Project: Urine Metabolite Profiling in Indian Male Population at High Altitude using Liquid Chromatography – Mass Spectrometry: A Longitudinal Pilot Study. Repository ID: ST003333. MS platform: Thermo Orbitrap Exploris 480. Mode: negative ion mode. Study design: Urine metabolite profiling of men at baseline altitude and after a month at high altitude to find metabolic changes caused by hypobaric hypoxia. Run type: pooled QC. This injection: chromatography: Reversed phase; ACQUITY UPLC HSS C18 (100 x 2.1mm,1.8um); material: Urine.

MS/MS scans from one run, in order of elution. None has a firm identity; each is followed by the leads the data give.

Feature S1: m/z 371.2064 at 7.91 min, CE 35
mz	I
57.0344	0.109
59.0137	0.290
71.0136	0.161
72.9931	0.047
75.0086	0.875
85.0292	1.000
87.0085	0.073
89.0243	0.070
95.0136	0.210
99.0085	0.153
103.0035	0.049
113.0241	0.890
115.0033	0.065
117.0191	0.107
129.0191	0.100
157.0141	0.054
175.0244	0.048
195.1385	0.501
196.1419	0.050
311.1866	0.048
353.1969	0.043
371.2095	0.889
Formula candidates: C19H31O7- (score 0.97, explains 97%). Assuming C19H31O7-: main product ions: 353.1969 C19H29O6-, 311.1866 C17H27O5-, 195.1385 C12H19O2-, 175.0244 C6H7O6-, 157.0141 C6H5O5-, 129.0191 C5H5O4-, 117.0191 C4H5O4-, 115.0033 C4H3O4-, 113.0241 C5H5O3-, 103.0035 C3H3O4-, 99.0085 C4H3O3-, 95.0136 C5H3O2-, 89.0243 C3H5O3-, 87.0085 C3H3O3-, 85.0292 C4H5O2-, 75.0086 C2H3O3-, 72.9931 C2HO3-, 71.0136 C3H3O2-, 59.0137 C2H3O2-, 57.0344 C3H5O-. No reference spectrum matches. The spectrum may be mixed.

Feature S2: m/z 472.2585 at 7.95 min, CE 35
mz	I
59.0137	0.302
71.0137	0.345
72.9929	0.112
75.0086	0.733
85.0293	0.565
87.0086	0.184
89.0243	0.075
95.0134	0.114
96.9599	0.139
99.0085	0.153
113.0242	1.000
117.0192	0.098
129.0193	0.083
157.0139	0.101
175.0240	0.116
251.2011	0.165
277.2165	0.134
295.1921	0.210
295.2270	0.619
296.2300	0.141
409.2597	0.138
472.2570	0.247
Formula candidates: C20H44NO7P2- (score 0.79, explains 87%). Top candidate: [M-H]- of C20H45NO7P2. Assuming C20H44NO7P2-: main product ions: 295.2270 C18H31O3-, 277.2165 C18H29O2-, 251.2011 C16H27O2-, 129.0193 C5H5O4-, 117.0192 C4H5O4-, 113.0242 C5H5O3-, 99.0085 C4H3O3-, 95.0134 C5H3O2-, 89.0243 C3H5O3-, 87.0086 C3H3O3-, 85.0293 C4H5O2-, 75.0086 C2H3O3-, 72.9929 C2HO3-, 71.0137 C3H3O2-, 59.0137 C2H3O2-. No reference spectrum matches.

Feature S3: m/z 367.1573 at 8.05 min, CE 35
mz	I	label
96.9598	0.479	HO4S-
367.1576	1.000	C19H27O5S- (precursor)
Tentatively dehydroepiandrosterone sulfate, CC12CCC3C(CC=C4CC(OS(=O)(=O)O)CCC43C)C1CCC2=O (C19H28O5S, [M-H]-). Class: Steroids and steroid derivatives. Estimated probability 0.58.
Candidates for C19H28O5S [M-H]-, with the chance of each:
dehydroepiandrosterone sulfate, CC12CCC3C(CC=C4CC(OS(=O)(=O)O)CCC43C)C1CCC2=O (0.58)
CC1CC2C(CC=C3CC(OS(=O)(=O)O)CCC32C)C2CCC(=O)C12 (0.07)
testosterone sulfate, CC12CCC(=O)C=C1CCC1C2CCC2(C)C(OS(=O)(=O)O)CCC12 (0.05)
none of these (0.30)

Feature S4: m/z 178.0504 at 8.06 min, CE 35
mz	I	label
56.0140	0.057	C2H2NO-
77.0395	0.055	C6H5-
134.0609	1.000	C8H8NO-
135.0642	0.079
135.0813	0.546
178.0505	0.561	C9H8NO3- (precursor)
Likely formula C9H9NO3 ([M-H]-, ion C9H8NO3-). Class: Benzene and substituted derivatives. A better scan would help confirm this. Estimated probability 0.93.
Candidates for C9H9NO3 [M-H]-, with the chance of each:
Hippuric acid, O=C(O)CNC(=O)c1ccccc1 (0.30)
(4-carboxybenzoyl)-methanidylazanium, [CH2-][NH2+]C(=O)c1ccc(C(=O)O)cc1 (0.04)
[CH-]=[NH+]C1=CC2OC2(C=CC(=O)O)C1 (0.03)
none of these (0.63)

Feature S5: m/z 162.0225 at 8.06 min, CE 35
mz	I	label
41.9781	0.320
44.9981	0.625	CHO2-
59.0137	0.500	C2H3O2-
79.9572	0.730
84.0452	0.584	C4H6NO-
112.9753	0.328
119.0501	1.000
Likely formula C5H9NO3S ([M-H]-, ion C5H8NO3S-). Class: Carboxylic acids and derivatives. Estimated probability 0.97.
Candidates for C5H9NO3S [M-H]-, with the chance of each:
N-acetyl-l-cysteine, CC(=O)NC(CS)C(=O)O (0.45)
2-(2-oxoethylamino)-3-sulfanylpropanoic acid, O=CCNC(CS)C(=O)O (0.06)
none of these (0.49)

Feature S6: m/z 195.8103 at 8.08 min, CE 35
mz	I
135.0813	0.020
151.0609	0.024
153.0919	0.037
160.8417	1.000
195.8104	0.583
Reads as inorganic or metal-containing ion. A better scan would help confirm this. Estimated probability 0.77.

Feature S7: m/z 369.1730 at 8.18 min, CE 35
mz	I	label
96.9599	0.048	HO4S-
226.3888	0.029
369.1734	1.000	C19H29O5S- (precursor)
Tentatively epiandrosterone sulfate, CC12CCC3C(CCC4CC(OS(=O)(=O)O)CCC43C)C1CCC2=O or a related isomer (C19H30O5S, [M-H]-). A better scan would help confirm this. Estimated probability 0.61.
Candidates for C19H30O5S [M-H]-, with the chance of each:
epiandrosterone sulfate, CC12CCC3C(CCC4CC(OS(=O)(=O)O)CCC43C)C1CCC2=O (0.45)
4-androsten-3beta,17beta-diol 17-sulfate, CC12CCC(O)C=C1CCC1C2CCC2(C)C(OS(=O)(=O)O)CCC12 (0.13)
CC12CCC3C(CCC4=CCCCC43C)C1C(O)(OS(=O)(=O)O)CC2 (0.06)
none of these (0.36)

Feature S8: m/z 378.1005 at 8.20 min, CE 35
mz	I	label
298.1442	1.000	C18H20NO3-
299.1474	0.196
378.1008	0.061	C18H20NO6S- (precursor)
Likely formula C18H21NO6S ([M-H]-, ion C18H20NO6S-). Estimated probability 0.85.
